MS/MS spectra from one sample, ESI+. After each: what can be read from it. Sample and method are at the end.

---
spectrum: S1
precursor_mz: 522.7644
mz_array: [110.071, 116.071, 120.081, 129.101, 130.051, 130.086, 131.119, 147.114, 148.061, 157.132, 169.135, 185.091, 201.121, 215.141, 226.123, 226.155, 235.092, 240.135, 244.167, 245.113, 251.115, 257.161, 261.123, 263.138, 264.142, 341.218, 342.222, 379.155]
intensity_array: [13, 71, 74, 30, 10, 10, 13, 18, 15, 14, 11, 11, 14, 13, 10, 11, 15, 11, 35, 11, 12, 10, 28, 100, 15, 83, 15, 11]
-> Small ions: 116.071 C5H10NO2+. Retention 156 s.

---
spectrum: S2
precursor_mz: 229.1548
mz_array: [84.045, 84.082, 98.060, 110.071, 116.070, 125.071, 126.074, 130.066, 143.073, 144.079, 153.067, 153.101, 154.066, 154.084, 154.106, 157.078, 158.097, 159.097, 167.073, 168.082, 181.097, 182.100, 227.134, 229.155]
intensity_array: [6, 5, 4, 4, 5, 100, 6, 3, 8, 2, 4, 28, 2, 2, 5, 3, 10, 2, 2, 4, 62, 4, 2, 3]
annotation: ["C4H6NO+", "C5H10N+", null, null, "C5H10NO2+", "C6H9N2O+", null, null, null, null, null, "C8H13N2O+ (loss of C3H8O2)", null, null, null, null, "C11H12N+ (loss of H9NO3)", null, null, null, "C9H13N2O2+ (loss of C2H8O)", null, null, "C11H21N2O3+ precursor"]
-> Ion formula probably C11H21N2O3+. Estimated probability 0.78. Retention 158 s.

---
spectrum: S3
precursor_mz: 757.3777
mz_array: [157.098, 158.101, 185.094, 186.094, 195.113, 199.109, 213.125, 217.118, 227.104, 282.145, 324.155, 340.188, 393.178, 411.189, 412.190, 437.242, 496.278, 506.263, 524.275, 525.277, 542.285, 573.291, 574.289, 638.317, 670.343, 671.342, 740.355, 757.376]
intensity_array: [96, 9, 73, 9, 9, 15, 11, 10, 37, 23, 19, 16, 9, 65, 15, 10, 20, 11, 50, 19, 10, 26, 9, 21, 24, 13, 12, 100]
annotation: ["C7H13N2O2+", null, "C8H13N2O3+", null, "C10H15N2O2+", "C9H15N2O3+", "C10H17N2O3+", null, null, null, null, null, null, null, null, null, null, null, null, null, null, null, null, null, "C29H48N7O11+ (loss of C3H5NO2)", null, "C32H50N7O13+ (loss of NH3)", "C32H53N8O13+ precursor"]
-> Likely formula C32H52N8O13 ([M+H]+, ion C32H53N8O13+). Estimated probability 0.83. Retention 167 s.

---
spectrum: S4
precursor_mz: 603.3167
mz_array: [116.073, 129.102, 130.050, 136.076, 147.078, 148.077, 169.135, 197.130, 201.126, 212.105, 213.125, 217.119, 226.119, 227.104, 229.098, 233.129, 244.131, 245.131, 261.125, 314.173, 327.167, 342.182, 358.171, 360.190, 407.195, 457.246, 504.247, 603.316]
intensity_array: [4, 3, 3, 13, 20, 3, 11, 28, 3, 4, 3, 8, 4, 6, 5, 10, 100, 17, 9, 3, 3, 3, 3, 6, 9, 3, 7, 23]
annotation: [null, null, null, "C8H10NO+", "C5H11N2O3+", null, "C9H17N2O+", "C10H17N2O2+", null, null, null, null, null, null, "C13H13N2O2+", "C13H17N2O2+", null, null, null, null, null, null, null, null, null, null, "C24H34N5O7+ (loss of C5H9NO)", "C29H43N6O8+ precursor"]
-> [M+H]+ of C29H42N6O8; probably CC(C)C(N)C(=O)N1CCCC1C(=O)NC(Cc1ccc(O)cc1)C(=O)N1CCCC1C(=O)NC(CCC(N)=O)C(=O)O or a near isomer. Estimated probability 0.78. Retention 167 s.
Possible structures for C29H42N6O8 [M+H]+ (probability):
- CC(C)C(N)C(=O)N1CCCC1C(=O)NC(Cc1ccc(O)cc1)C(=O)N1CCCC1C(=O)NC(CCC(N)=O)C(=O)O (78%)
- none of these (22%)

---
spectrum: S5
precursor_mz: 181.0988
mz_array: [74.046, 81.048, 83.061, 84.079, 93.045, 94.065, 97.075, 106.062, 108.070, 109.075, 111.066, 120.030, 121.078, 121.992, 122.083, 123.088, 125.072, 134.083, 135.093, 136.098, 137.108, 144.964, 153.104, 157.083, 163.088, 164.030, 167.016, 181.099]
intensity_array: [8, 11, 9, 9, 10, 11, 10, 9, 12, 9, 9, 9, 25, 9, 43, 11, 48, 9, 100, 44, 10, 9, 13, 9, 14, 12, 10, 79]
annotation: [null, null, "C4H7N2+ (loss of C5H6O2)", "C5H10N+ (loss of C4H3NO2)", "C5H5N2+ (loss of C4H8O2)", "C6H8N+ (loss of C3H5NO2)", "C5H9N2+ (loss of C4H4O2)", null, null, "C6H9N2+ (loss of C3H4O2)", null, null, null, null, null, null, "C6H9N2O+ (loss of C3H4O)", null, "C8H11N2+ (loss of CH2O2)", null, "C8H13N2+ (loss of CO2)", null, "C8H13N2O+ (loss of CO)", null, "C9H11N2O+ (loss of H2O)", null, null, "C9H13N2O2+ precursor"]
-> Ion formula probably C9H13N2O2+. Estimated probability 0.67. Retention 168 s.

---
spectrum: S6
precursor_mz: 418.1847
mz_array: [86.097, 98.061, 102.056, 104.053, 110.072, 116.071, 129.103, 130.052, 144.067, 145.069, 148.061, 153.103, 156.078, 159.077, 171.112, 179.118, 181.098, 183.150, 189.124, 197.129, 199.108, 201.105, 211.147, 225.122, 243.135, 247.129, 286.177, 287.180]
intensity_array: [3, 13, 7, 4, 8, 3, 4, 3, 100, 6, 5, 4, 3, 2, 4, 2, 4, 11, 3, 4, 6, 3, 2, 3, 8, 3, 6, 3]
annotation: [null, "C5H8NO+", "C4H8NO2+", null, "C5H8N3+", null, "C6H13N2O+", null, "C6H10NO3+", null, "C5H10NO4+", "C8H13N2O+", null, null, null, null, null, "C10H19N2O+", null, "C10H17N2O2+", "C9H15N2O3+", null, null, null, "C11H19N2O4+", null, "C13H24N3O4+", null]
-> Likely formula C17H27N3O9 ([M+H]+, ion C17H28N3O9+). A better scan would help confirm this. Estimated probability 0.74. Retention 170 s.

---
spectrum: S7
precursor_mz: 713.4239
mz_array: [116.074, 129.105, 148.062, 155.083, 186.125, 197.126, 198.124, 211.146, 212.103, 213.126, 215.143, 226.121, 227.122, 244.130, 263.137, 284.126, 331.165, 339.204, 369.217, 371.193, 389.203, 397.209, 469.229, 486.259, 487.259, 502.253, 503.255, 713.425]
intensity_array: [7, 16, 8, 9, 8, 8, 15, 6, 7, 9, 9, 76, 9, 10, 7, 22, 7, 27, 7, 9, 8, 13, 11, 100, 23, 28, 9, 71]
annotation: [null, null, null, "C7H11N2O2+", "C8H16N3O2+", null, "C9H16N3O2+", null, "C9H14N3O3+", null, "C15H19O+", null, null, null, null, null, null, null, null, null, null, null, null, "C21H36N5O8+", null, "C21H36N5O9+", null, "C32H57N8O10+ precursor"]
-> Ion formula probably C32H57N8O10+. Estimated probability 0.66. Retention 172 s.

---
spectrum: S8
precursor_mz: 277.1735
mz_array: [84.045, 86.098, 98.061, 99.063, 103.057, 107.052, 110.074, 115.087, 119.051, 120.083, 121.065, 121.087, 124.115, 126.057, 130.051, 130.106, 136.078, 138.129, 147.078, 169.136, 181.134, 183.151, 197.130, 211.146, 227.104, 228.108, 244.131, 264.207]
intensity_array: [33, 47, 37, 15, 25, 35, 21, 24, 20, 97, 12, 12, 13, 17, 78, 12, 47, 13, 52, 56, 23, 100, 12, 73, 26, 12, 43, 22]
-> Small ions: 169.136 C9H17N2O+, 138.129 C9H16N+, 115.087 C5H11N2O+, 86.098 C5H12N+. Retention 179 s.

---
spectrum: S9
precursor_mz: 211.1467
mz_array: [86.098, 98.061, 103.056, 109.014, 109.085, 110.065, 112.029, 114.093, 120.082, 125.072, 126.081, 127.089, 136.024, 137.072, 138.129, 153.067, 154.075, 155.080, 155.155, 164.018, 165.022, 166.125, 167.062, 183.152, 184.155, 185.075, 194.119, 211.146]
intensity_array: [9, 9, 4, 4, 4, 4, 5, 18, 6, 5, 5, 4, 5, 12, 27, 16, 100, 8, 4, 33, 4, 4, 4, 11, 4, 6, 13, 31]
annotation: ["C5H12N+", "C5H8NO+", null, null, null, null, null, "C6H12NO+ (loss of C5H7NO)", "C8H10N+ (loss of C3H9NO2)", "C6H9N2O+ (loss of C5H10O)", null, null, null, "C7H9N2O+ (loss of C4H10O)", "C9H16N+ (loss of C2H3NO2)", "C7H9N2O2+ (loss of C4H10)", null, null, "C9H19N2+ (loss of C2O2)", null, null, null, null, null, null, null, "C11H16NO2+ (loss of NH3)", "C11H19N2O2+ precursor"]
-> Tentatively Cyclo(proline-leucine), CC(C)CC1NC(=O)C2CCCN2C1=O or a related isomer (C11H18N2O2, [M+H]+). Estimated probability 0.69. Retention 181 s.
Possible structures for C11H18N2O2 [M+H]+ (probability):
- Cyclo(proline-leucine), CC(C)CC1NC(=O)C2CCCN2C1=O (69%)
- none of these (31%)

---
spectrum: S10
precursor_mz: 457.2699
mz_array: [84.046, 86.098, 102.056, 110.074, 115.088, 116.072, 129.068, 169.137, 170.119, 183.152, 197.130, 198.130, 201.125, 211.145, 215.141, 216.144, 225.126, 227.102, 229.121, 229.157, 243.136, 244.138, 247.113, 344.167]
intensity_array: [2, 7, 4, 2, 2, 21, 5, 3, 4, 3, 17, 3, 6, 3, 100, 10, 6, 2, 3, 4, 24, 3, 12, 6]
annotation: [null, "C5H12N+", null, null, null, "C5H10NO2+", "C5H9N2O2+", null, null, null, "C10H17N2O2+", null, null, null, null, null, null, null, null, null, null, null, "C18H15O+", "C16H26NO7+"]
-> Ion formula probably C21H37N4O7+. A better scan would help confirm this. Estimated probability 0.69. Retention 183 s.

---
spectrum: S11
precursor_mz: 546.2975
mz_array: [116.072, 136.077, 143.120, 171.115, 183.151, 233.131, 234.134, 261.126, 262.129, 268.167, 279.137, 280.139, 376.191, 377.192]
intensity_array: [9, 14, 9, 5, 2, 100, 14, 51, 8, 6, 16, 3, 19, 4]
annotation: ["C5H10NO2+", "C8H10NO+", "C7H15N2O+", "C8H15N2O2+", null, null, null, null, null, null, null, null, null, null]
-> Tentatively CC(N)C(=O)NC(C(=O)N1CCCC1C(=O)NC(Cc1ccc(O)cc1)C(=O)N1CCCC1C(=O)O)C(C)C or a related isomer (C27H39N5O7, [M+H]+). Estimated probability 0.64. Retention 185 s.
Possible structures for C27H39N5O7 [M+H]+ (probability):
- CC(N)C(=O)NC(C(=O)N1CCCC1C(=O)NC(Cc1ccc(O)cc1)C(=O)N1CCCC1C(=O)O)C(C)C (64%)
- none of these (36%)

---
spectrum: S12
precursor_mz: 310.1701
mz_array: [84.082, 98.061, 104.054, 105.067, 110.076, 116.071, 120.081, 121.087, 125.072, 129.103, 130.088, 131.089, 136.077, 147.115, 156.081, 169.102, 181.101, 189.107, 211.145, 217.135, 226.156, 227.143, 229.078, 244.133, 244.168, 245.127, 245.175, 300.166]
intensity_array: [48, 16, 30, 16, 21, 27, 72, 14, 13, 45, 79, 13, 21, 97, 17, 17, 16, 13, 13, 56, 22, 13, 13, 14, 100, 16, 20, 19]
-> Small ions: 130.088 C6H12NO2+, 116.071 C5H10NO2+, 84.082 C5H10N+. Retention 185 s.

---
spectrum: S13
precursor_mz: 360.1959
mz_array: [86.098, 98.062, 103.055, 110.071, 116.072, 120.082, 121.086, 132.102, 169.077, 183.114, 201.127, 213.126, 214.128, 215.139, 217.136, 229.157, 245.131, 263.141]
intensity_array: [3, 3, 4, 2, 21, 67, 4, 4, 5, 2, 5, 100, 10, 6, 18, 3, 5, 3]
annotation: [null, null, null, null, "C5H10NO2+", "C8H10N+", null, null, "C11H9N2+", null, "C14H17O+", null, null, "C10H19N2O3+", "C13H17N2O+", null, "C14H17N2O2+", null]
-> [M+H]+ of C19H25N3O4; probably Phe-Pro-Pro, NC(Cc1ccccc1)C(=O)N1CCCC1C(=O)N1CCCC1C(=O)O or a near isomer. Estimated probability 0.74. Retention 190 s.
Possible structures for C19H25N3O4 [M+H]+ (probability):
- Phe-Pro-Pro, NC(Cc1ccccc1)C(=O)N1CCCC1C(=O)N1CCCC1C(=O)O (74%)
- none of these (26%)

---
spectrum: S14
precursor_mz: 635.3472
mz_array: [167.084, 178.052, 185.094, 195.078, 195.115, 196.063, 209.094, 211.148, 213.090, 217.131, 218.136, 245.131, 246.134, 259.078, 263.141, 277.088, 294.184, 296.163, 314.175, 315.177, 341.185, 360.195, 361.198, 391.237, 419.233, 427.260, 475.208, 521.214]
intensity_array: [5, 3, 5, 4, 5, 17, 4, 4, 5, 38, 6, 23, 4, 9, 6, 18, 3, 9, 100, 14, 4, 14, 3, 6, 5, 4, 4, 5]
annotation: ["C13H11+", null, null, "C9H11N2O3+", null, null, null, null, null, "C8H17N4O3+", null, null, null, null, null, null, null, null, null, null, null, null, null, null, "C21H31N4O5+", null, null, null]
-> Ion formula probably C30H47N6O9+. A better scan would help confirm this. Estimated probability 0.73. Retention 193 s.

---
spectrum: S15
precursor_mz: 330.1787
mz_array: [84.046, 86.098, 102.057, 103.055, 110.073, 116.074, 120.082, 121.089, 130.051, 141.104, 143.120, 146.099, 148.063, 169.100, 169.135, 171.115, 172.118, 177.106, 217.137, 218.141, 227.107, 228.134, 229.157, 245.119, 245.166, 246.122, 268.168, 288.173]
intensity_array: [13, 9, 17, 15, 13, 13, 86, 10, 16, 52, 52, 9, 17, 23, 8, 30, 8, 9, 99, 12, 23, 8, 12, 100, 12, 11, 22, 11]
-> Small ions: 141.104 C7H13N2O+, 86.098 C5H12N+, 84.046 C4H6NO+. Retention 199 s.

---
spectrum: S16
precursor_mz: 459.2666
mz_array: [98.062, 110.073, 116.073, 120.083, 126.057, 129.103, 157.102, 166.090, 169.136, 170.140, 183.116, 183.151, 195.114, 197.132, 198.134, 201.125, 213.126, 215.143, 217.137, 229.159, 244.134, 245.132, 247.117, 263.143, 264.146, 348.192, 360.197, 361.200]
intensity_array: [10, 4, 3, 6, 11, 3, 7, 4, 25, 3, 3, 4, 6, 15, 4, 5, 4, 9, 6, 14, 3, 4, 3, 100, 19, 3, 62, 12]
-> Small ions: 157.102 C12H13+, 98.062 C5H8NO+. Retention 200 s.

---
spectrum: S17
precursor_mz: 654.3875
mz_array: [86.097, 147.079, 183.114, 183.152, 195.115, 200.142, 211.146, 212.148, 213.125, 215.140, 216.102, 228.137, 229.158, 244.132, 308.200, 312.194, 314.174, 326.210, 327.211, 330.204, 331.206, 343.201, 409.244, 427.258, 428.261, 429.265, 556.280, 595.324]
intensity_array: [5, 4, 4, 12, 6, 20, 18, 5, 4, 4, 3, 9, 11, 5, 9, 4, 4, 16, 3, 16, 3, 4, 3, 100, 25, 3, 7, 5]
annotation: ["C5H12N+", null, null, null, null, null, "C11H19N2O2+", null, null, null, null, null, null, null, null, null, null, null, null, null, null, null, null, null, null, null, null, null]
-> Tentatively CCC(C)C(NC(=O)C(N)CC(N)=O)C(=O)N1CCCC1C(=O)N1CCCC1C(=O)NC(CC(C)C)C(=O)NC(C(=O)O)C(C)O or a related isomer (C30H51N7O9, [M+H]+). Class: Polypeptides. Estimated probability 0.52. Retention 208 s.
Possible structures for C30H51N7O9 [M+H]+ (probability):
- CCC(C)C(NC(=O)C(N)CC(N)=O)C(=O)N1CCCC1C(=O)N1CCCC1C(=O)NC(CC(C)C)C(=O)NC(C(=O)O)C(C)O (37%)
- CC(C)CC(NC(=O)C1CCCN1C(=O)C1CCCN1C(=O)C(CC(C)C)NC(=O)C(N)CC(N)=O)C(=O)NC(C(=O)O)C(C)O (6%)
- none of these (57%)

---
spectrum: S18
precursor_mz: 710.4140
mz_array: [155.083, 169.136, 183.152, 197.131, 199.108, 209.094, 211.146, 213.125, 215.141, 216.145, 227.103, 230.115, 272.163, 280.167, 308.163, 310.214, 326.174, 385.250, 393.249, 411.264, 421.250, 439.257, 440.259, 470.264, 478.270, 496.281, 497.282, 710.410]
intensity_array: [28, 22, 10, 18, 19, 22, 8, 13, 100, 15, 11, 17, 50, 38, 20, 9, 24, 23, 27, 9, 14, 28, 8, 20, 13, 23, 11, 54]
annotation: ["C7H11N2O2+", null, null, null, "C9H15N2O3+", null, null, "C10H17N2O3+", null, null, null, null, null, null, null, null, null, null, null, null, "C21H33N4O5+", null, null, null, null, "C23H38N5O7+", null, "C33H56N7O10+ precursor"]
-> Tentatively CC(C)CC(NC(=O)C(NC(=O)C1CCCN1C(=O)C(N)CCC(=O)O)C(C)C)C(=O)NCC(=O)N1CCCC1C(=O)NC(C(=O)O)C(C)C or a related isomer (C33H55N7O10, [M+H]+). Class: Polypeptides. Estimated probability 0.64. Retention 210 s.
Possible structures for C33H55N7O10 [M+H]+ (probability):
- CC(C)CC(NC(=O)C(NC(=O)C1CCCN1C(=O)C(N)CCC(=O)O)C(C)C)C(=O)NCC(=O)N1CCCC1C(=O)NC(C(=O)O)C(C)C (64%)
- none of these (36%)

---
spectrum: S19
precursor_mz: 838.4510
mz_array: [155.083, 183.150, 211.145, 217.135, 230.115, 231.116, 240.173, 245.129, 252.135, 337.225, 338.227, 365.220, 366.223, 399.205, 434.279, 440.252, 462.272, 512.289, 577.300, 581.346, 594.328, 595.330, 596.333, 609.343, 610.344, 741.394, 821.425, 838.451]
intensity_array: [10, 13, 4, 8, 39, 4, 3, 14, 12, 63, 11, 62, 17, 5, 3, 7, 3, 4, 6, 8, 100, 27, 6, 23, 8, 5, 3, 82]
annotation: ["C7H11N2O2+", "C10H19N2O+", null, "C13H17N2O+", null, null, null, null, "C12H18N3O3+", null, null, null, null, null, null, null, null, null, null, null, null, null, null, null, null, "C36H53N8O9+ (loss of C5H7NO)", null, "C41H60N9O10+ precursor"]
-> Tentatively CCC(C)C(NC(=O)C1CCCN1C(=O)CNC(=O)C1CCCN1C(=O)C(Cc1ccccc1)NC(=O)C1CCCN1)C(=O)N1CCCC1C(=O)NC(CC(N)=O)C(=O)O or a related isomer (C41H59N9O10, [M+H]+). Estimated probability 0.52. Retention 213 s.
Possible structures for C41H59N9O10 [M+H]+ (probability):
- CCC(C)C(NC(=O)C1CCCN1C(=O)CNC(=O)C1CCCN1C(=O)C(Cc1ccccc1)NC(=O)C1CCCN1)C(=O)N1CCCC1C(=O)NC(CC(N)=O)C(=O)O (52%)
- CC(C)CC(NC(=O)C1CCCN1C(=O)CNC(=O)C1CCCN1C(=O)C(Cc1ccccc1)NC(=O)C1CCCN1)C(=O)N1CCCC1C(=O)NC(CC(N)=O)C(=O)O (in silico) (5%)
- none of these (43%)

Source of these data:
Source given for the study: environmental samples
Acquired on: maXis
Preparation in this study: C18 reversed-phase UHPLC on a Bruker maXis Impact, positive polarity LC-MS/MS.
Setting: cave
Material: bacterial isolate
Data set: Cave Bacteria Metabolic Profiling
Keywords: Cave Bacteria
Repository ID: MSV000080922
